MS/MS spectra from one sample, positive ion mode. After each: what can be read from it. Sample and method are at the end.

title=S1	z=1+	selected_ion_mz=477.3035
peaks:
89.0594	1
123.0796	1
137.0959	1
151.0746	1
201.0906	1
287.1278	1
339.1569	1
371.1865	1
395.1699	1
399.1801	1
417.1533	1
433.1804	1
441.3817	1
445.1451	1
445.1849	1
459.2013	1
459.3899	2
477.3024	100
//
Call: The ion is C22H46NaO9+. This ion alone may not settle the call. RT = 417 s

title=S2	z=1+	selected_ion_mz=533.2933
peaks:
389.2514	1 = C20H37O7+ loss of C4H9NaO4
461.2715	13 = C21H42NaO9+ loss of C3H4O2
462.2733	1
533.2923	100 = C24H46NaO11+ (precursor)
//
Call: Ion C24H46NaO11+, likely [M+Na]+ of C24H46O11; structure open. A better scan would help confirm this. RT = 425 s

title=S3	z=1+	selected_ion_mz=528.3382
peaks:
51.0149	6
51.0273	8
59.0487	31 = C3H7O+
89.0597	11 = C4H9O2+
98.9825	6
115.0743	9 = C6H11O2+
117.0908	57 = C6H13O2+
131.0699	23 = C6H11O3+
133.0852	15 = C6H13O3+
175.1325	16 = C9H19O3+
190.1244	10
229.1427	100 = C12H21O4+
233.1743	6 = C12H25O4+
290.2138	6
400.2849	11
403.1836	14
436.7876	5
492.3436	7
//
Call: Ion formula probably C24H50NO11+. RT = 425 s

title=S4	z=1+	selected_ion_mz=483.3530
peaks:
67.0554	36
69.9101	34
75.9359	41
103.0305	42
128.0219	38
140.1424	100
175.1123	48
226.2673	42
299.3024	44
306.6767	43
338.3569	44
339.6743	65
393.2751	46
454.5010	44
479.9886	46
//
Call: The ion is C24H51O9+. A better scan would help confirm this. RT = 427 s

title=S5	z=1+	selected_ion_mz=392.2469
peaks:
69.0695	63 = C5H9+
81.9131	4
86.9898	6 = C3H3OS+
98.8895	3
111.1164	100 = C8H15+
119.0157	74 = C4H7O2S+
129.1269	12 = C8H17O+
146.0274	3
148.0425	15 = C5H10NO2S+
150.0452	3
161.0989	11 = C8H17OS+
198.1138	6
230.1380	15 = C11H20NO4+ loss of C8H18OS
247.1359	40 = C12H23O3S+ loss of C7H15NO2
258.1524	4 = C13H24NO2S+ loss of C6H14O3
276.1632	4
354.2425	9
383.9980	3
//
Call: Ion formula probably C19H38NO5S+. RT = 427 s

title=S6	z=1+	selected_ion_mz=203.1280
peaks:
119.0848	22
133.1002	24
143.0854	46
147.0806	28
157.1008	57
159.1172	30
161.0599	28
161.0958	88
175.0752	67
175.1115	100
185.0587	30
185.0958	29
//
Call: Ion formula probably C10H19O4+. May be an in-source fragment. RT = 431 s

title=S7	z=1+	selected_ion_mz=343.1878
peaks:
57.0702	26 = C4H9+
83.0851	32 = C6H11+
89.0594	14 = C4H9O2+
98.9838	45 = H4O4P+
101.0957	43 = C6H13O+
124.9996	25 = C2H6O4P+
143.0101	100 = C2H8O5P+
187.0367	13 = C4H12O6P+ loss of C10H20O
199.0728	30 = C6H16O5P+ loss of C8H16O2
243.0990	74 = C8H20O6P+ loss of C6H12O
255.1721	15 = C11H28O4P+ loss of C3H4O3
283.1333	27
283.1687	18
297.1486	13
297.1853	14
325.1437	15
325.1797	20
325.2133	51
//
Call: Tentatively bis(2-butoxyethyl) 2-hydroxyethyl phosphate, CCCCOCCOP(=O)(OCCO)OCCOCCCC (C14H31O7P, [M+H]+). RT = 437 s.
Chance of each structure for C14H31O7P [M+H]+: bis(2-butoxyethyl) 2-hydroxyethyl phosphate, CCCCOCCOP(=O)(OCCO)OCCOCCCC (0.59); none of these (0.41)

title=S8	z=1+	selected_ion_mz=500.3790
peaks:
57.0335	12 = C3H5O+
59.0488	66 = C3H7O+
72.0806	5
81.0693	5 = C6H9+
95.0850	5 = C7H11+
99.0800	9 = C6H11O+
115.0748	19 = C6H11O2+
117.0545	8 = C5H9O3+
117.0905	100 = C6H13O2+
118.0856	12
140.1435	7
157.1222	9 = C9H17O2+
175.1324	33 = C9H19O3+
198.1486	6 = C11H20NO2+
233.1738	10 = C12H25O4+
327.1894	10
468.2082	11
482.2990	6
//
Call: Likely PPG (8), CC(O)COC(C)COC(C)COC(C)COC(C)COC(C)COC(C)COC(C)CO (C24H50O9, [M+NH4]+). Class: Organooxygen compounds. RT = 438 s.
Chance of each structure for C24H50O9 [M+NH4]+: PPG (8), CC(O)COC(C)COC(C)COC(C)COC(C)COC(C)COC(C)COC(C)CO (0.82); none of these (0.18)

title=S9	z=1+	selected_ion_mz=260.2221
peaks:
70.0648	3
88.0753	86 = C4H10NO+ loss of C10H20O2
106.0859	100 = C4H12NO2+ (piece *N(CCO)CCO)
199.1689	70 = C12H23O2+ loss of C2H7NO
200.1720	3
242.2110	5 = C14H28NO2+ loss of H2O
260.2214	38 = C14H30NO3+ (precursor)
//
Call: Likely N,N-bis(2-hydroxyethyl)decanamide, CCCCCCCCCC(=O)N(CCO)CCO (C14H29NO3, [M+H]+). Class: Fatty Acyls. RT = 439 s.
Chance of each structure for C14H29NO3 [M+H]+: N,N-bis(2-hydroxyethyl)decanamide, CCCCCCCCCC(=O)N(CCO)CCO (0.77); none of these (0.23)

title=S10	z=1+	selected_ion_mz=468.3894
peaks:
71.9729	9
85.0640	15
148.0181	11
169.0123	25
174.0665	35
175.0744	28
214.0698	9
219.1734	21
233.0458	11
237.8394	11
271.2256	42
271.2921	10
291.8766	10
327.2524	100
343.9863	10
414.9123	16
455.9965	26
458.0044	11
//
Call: Ion formula probably C24H54NO7+. This ion alone may not settle the call. RT = 446 s

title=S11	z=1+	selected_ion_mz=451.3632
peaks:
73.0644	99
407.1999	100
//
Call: The ion is C24H51O7+. A better scan would help confirm this. RT = 447 s

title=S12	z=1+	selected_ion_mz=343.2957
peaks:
240.2318	100 = C15H30NO+ loss of C4H9NO2
//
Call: The ion is C19H39N2O3+. Class: Carboxylic acids and derivatives. A better scan would help confirm this. RT = 448 s

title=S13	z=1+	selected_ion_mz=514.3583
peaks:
81.0694	8 = C6H9+
89.0593	43 = C4H9O2+
91.0538	7 = C7H7+
111.1162	5 = C8H15+
121.1008	18 = C9H13+
122.0960	5 = C8H12N+
123.1158	12 = C9H15+
133.0856	52 = C6H13O3+
139.1114	100 = C9H15O+
140.1432	15 = C9H18N+
171.1377	27 = C10H19O2+
177.1113	12 = C8H17O4+
183.1374	58 = C11H19O2+
201.1469	7
245.1736	9 = C13H25O4+
289.2027	5
389.1912	5
503.9974	8
//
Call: Ion formula probably C24H52NO10+. RT = 450 s

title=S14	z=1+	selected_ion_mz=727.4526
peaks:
691.4301	5 = C41H59N2O7+ loss of 2 H2O
709.4408	18 = C41H61N2O8+ loss of H2O
710.4443	7
727.4521	100 = C41H63N2O9+ (precursor)
//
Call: Ion C41H63N2O9+, likely [M+H]+ of C41H62N2O9; structure open. RT = 450 s

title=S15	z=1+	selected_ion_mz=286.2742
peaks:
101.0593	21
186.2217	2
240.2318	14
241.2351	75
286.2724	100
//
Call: Ion formula probably C17H36NO2+. RT = 451 s

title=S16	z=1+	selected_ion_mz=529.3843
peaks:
58.0648	13 = C3H8N+
83.0852	15 = C6H11+
84.0803	2
123.1165	25 = C9H15+
124.1198	2
140.1431	100 = C9H18N+
141.1465	10
212.1641	3
231.1463	3
342.2633	50 = C19H36NO4+ loss of C9H17NO3
343.2667	11
482.3831	52
483.3863	21
484.3587	4
529.3835	60 = C28H53N2O7+ (precursor)
//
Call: Ion formula probably C28H53N2O7+. RT = 454 s

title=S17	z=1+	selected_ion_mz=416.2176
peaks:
126.0911	5 = C7H12NO+
180.1016	12 = C10H14NO2+
222.0758	5 = C11H12NO4+ loss of C11H18N2O
259.1077	7 = C14H15N2O3+ loss of C8H15NO2
291.1337	100 = C15H19N2O4+ loss of C7H11NO
305.1855	2
384.1909	17 = C21H26N3O4+ loss of CH4O
416.2177	68 = C22H30N3O5+ (precursor)
//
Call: Ion C22H30N3O5+, likely [M+H]+ of C22H29N3O5; structure open. RT = 454 s

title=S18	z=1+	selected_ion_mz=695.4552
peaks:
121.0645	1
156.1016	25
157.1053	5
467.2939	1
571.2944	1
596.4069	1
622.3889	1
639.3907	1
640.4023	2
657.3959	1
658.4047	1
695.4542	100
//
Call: Ion formula probably C33H68NaO13+. This ion alone may not settle the call. RT = 458 s

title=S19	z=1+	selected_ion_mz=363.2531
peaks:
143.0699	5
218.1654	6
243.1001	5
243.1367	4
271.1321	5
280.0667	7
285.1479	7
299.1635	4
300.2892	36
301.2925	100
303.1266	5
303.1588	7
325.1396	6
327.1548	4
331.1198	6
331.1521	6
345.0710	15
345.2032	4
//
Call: Ion formula probably C22H35O4+. RT = 461 s

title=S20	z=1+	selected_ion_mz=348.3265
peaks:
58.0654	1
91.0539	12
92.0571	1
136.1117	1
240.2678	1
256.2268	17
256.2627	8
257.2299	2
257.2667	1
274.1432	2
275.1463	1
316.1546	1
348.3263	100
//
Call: Ion C23H42NO+, likely [M]+ of C23H42NO; structure open. RT = 463 s

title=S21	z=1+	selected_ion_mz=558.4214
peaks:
57.0339	4 = C3H5O+
59.0466	8
59.0495	64 = C3H7O+
73.0649	2
99.0804	3
101.0957	6 = C6H13O+
115.0751	9 = C6H11O2+
117.0907	100 = C6H13O2+
129.0921	3
131.0697	7 = C6H11O3+
135.1022	2
145.0866	4
175.1324	30 = C9H19O3+
184.0743	4 = C12H10NO+
197.1542	3
233.1745	6 = C12H25O4+
//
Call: Tentatively PPG (9), CC(O)COC(C)COC(C)COC(C)COC(C)COC(C)COC(C)COC(C)COC(C)CO (C27H56O10, [M+NH4]+). Class: Organooxygen compounds. RT = 465 s.
Chance of each structure for C27H56O10 [M+NH4]+: PPG (9), CC(O)COC(C)COC(C)COC(C)COC(C)COC(C)COC(C)COC(C)COC(C)CO (0.70); none of these (0.30)

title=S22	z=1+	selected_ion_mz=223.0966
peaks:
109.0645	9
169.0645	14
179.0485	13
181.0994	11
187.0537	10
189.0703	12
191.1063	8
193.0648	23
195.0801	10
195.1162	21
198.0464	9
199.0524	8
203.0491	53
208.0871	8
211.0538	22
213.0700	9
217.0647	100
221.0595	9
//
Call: The ion is C12H15O4+. A better scan would help confirm this. RT = 466 s

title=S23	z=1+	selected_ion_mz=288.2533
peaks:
70.0648	4 = C4H8N+
88.0752	100 = C4H10NO+
89.0784	4
106.0858	27 = C4H12NO2+ loss of C12H22O
227.2001	75 = C14H27O2+ loss of C2H7NO
228.2034	9
288.2528	39 = C16H34NO3+ (precursor)
//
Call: Tentatively Lauryl diethanolamide, CCCCCCCCCCCC(=O)N(CCO)CCO or a related isomer (C16H33NO3, [M+H]+). Class: Fatty Acyls. RT = 476 s.
Chance of each structure for C16H33NO3 [M+H]+: Lauryl diethanolamide, CCCCCCCCCCCC(=O)N(CCO)CCO (0.61); 2-(2-hydroxyethylamino)ethyl dodecanoate, CCCCCCCCCCCC(=O)OCCNCCO (0.06); none of these (0.33)

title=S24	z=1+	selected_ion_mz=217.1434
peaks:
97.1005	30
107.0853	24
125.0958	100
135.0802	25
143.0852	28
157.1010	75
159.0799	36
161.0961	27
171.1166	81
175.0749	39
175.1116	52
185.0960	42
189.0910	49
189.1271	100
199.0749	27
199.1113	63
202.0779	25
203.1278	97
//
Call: Ion C11H21O4+, likely [M+H]+ of C11H20O4; structure open. RT = 484 s

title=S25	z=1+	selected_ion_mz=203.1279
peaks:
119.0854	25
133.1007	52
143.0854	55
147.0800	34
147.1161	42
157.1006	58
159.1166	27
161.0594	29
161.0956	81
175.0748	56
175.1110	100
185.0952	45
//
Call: The ion is C10H19O4+. May be an in-source fragment. RT = 486 s

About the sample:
Source given for the study: environmental samples
Mass spectrometer: LTQ Orbitrap Elite
Material: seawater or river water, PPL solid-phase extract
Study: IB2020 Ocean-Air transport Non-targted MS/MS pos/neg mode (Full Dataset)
